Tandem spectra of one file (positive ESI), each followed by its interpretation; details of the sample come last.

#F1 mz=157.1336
86.0971(81) C5H12N+
96.0814(35) C6H10N+
98.0970(27) C6H12N+
100.1126(110) C6H14N+
112.0581(43)
112.0760(40) C6H10NO+
113.1078(69) C6H13N2+
114.1281(60) C7H16N+
139.0688(322)
139.1230(73) C8H15N2+
140.1070(83) C8H14NO+
140.1182(25)
141.0479(73)
157.1336(1000) precursor
Annotation: Likely formula C8H16N2O ([M+H]+, ion C8H17N2O+). It comes off at 0.4 min.

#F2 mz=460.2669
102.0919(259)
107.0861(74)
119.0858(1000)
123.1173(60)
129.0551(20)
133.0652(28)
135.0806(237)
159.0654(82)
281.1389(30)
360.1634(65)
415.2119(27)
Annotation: Low-mass fragments fit 135.0806 C9H11O+, 123.1173 C9H15+, 119.0858 C9H11+, 107.0861 C8H11+, 102.0919 C5H12NO+. Formula candidates: C24H39NNaO6+ (87% of fragment height). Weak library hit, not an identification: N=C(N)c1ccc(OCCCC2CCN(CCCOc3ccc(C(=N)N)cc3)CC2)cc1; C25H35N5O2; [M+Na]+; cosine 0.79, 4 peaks. It comes off at 0.6 min.

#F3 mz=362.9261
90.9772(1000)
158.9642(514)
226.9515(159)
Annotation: Probably not a sample metabolite as such: salt cluster ion, C5H5O10Na6+. It comes off at 0.6 min.

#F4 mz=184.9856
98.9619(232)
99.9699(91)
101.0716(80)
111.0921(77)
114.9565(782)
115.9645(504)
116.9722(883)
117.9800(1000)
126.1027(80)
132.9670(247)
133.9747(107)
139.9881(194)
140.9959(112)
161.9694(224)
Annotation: Reads as inorganic or metal-containing ion. It comes off at 0.6 min.

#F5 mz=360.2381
81.0707(64) C6H9+
91.0555(52) C7H7+
102.0919(264) C5H12NO+
116.1073(326) C6H14NO+
123.1173(170) C9H15+
146.1175(427) C7H16NO2+
159.0657(158) C7H11O4+
176.0916(74) C7H14NO4+
216.1239(171) C10H18NO4+
220.1187(77) C9H18NO5+
260.1501(126) C12H22NO5+
334.0577(56)
345.0351(61)
360.2384(1000) precursor
Annotation: Likely formula C18H33NO6 ([M+H]+, ion C18H34NO6+). It comes off at 0.6 min.
Structure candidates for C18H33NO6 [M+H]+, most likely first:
CC(C)(O)CON1C(C)(C)CC(OC(=O)CCCC(=O)O)CC1(C)C: 0.04
COC(=O)CCC(=O)OC1CC(C)(C)N(OCC(C)(C)O)C(C)(C)C1: 0.04
CC1(C)CC(O)CC(C)(C)N1CCOC(=O)CCCC(=O)OCCO (in silico): 0.03
something else: 0.89

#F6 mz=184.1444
84.0815(51) C5H10N+
97.0766(41) C5H9N2+
99.0921(43) C5H11N2+
111.0921(75) C6H11N2+
113.1078(66) C6H13N2+
125.1077(116) C7H13N2+
126.0914(68) C7H12NO+
139.0865(50) C7H11N2O+
139.1231(187) C8H15N2+
141.1023(42) C7H13N2O+
166.1338(59) C9H16N3+
167.1180(103) C9H15N2O+
167.1544(200)
184.1445(1000) precursor
Annotation: Likely formula C9H17N3O ([M+H]+, ion C9H18N3O+). It comes off at 0.3 min.

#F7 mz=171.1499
83.0610(18) C4H7N2+
84.0814(19) C5H10N+
87.0923(28) C4H11N2+
98.0970(21) C6H12N+
100.1126(187) C6H14N+
101.1078(24) C5H13N2+
112.1125(11) C7H14N+
115.1235(11) C6H15N2+
126.0916(22) C7H12NO+
128.1435(11) C8H18N+
153.1387(49) C9H17N2+
154.1229(34) C9H16NO+
154.1429(18)
171.1492(1000) precursor
Annotation: Likely formula C9H18N2O ([M+H]+, ion C9H19N2O+). It comes off at 0.3 min.

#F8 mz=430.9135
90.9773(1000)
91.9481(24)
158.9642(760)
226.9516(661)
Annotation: Probably not a sample metabolite as such: salt cluster ion, C6H6O12Na7+. It comes off at 0.4 min.

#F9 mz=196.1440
83.0611(47) C4H7N2+
84.0814(53) C5H10N+
86.0970(90) C5H12N+
97.0766(218) C5H9N2+
111.0919(108) C6H11N2+
112.0872(71) C5H10N3+
125.1076(77) C7H13N2+
137.1074(105) C8H13N2+
138.1023(49) C7H12N3+
151.1233(104) C9H15N2+
169.1700(244)
178.1340(108) C10H16N3+
179.1173(149)
196.1442(1000) precursor
Annotation: Tentative composition C10H18N3O+. Another ion of the same compound would help confirm this. It comes off at 0.4 min.

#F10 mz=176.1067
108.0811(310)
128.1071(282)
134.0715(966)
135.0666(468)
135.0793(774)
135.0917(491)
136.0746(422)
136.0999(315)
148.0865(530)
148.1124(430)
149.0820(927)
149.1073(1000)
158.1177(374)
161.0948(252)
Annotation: Tentative composition C11H14NO+. The call may need more than this one scan. It comes off at 0.3 min.

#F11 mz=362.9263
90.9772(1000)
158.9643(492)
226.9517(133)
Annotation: Probably not a sample metabolite as such: salt cluster ion, C5H5O10Na6+. It comes off at 0.5 min.

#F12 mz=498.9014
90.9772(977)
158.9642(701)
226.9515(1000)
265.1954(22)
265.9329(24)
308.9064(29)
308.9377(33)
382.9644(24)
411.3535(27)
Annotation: Probably not a sample metabolite as such: salt cluster ion, C7H3O10F6Na6+. It comes off at 0.6 min.

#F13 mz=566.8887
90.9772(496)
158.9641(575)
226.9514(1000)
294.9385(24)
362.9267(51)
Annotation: Reads as inorganic or metal-containing ion. It comes off at 0.5 min.

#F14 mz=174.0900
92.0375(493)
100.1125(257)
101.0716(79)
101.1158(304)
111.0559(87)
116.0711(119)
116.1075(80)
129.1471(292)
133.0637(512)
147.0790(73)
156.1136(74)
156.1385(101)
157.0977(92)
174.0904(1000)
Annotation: Mass differences fit HCN to 147.0790. No formula scored well. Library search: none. It comes off at 0.4 min.

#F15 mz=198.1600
84.0814(51) C5H10N+
91.0548(647) C7H7+
97.0765(54) C5H9N2+
111.0921(56) C6H11N2+
125.1075(92) C7H13N2+
126.1277(51) C8H16N+
139.1231(98) C8H15N2+
140.1070(54) C8H14NO+
153.1026(59) C8H13N2O+
153.1387(191) C9H17N2+
180.1494(69) C10H18N3+
181.1334(113) C10H17N2O+
181.1699(190)
198.1600(1000) precursor
Annotation: Tentative composition C10H20N3O+. It comes off at 0.3 min.

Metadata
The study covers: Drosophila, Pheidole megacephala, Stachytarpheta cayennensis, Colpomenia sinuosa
Mass spectrometer: Q Exactive
Preparation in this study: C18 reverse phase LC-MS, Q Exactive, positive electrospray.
Extract: methanol-water (4:1)
Method: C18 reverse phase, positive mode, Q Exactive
Latitude and longitude as deposited: 21.64 N, 158.06 W
Material: insect
Project: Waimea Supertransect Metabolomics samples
